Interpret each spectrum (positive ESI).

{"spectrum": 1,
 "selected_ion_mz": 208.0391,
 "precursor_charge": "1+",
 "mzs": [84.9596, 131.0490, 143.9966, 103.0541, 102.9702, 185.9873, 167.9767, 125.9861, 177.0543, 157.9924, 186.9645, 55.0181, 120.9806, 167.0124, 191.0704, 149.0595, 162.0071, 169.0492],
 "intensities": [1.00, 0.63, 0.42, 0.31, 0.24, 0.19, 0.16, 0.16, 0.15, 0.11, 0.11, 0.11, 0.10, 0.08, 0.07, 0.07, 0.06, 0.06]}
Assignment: Probably not a sample metabolite as such: calcium adduct ion, CaC7H10N3O2+. RT 3.9 min.

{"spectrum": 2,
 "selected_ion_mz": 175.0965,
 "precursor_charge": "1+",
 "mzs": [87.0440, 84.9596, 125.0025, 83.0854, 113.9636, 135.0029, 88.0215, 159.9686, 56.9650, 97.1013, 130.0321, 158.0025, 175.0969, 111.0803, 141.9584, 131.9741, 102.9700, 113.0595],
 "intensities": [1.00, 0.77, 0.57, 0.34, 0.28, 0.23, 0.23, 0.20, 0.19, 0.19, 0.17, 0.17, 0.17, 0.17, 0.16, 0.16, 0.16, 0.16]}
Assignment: Best ion formula, uncertain: C8H15O4+. Some main peaks are unassigned, so the spectrum may be mixed. RT 4.0 min.

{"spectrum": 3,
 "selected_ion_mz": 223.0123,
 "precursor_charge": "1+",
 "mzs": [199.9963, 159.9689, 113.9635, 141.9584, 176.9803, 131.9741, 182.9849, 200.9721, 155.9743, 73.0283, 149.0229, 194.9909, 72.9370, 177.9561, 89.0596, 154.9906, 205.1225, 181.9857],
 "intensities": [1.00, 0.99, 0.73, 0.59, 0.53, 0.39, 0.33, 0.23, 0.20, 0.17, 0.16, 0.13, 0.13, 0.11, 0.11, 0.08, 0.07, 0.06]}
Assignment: Likely inorganic or metal-containing ion. RT 4.0 min.

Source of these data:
Acquired on: Q Exactive
Run type: blank
Method: C18 positive ESI Q Exactive Plus
Data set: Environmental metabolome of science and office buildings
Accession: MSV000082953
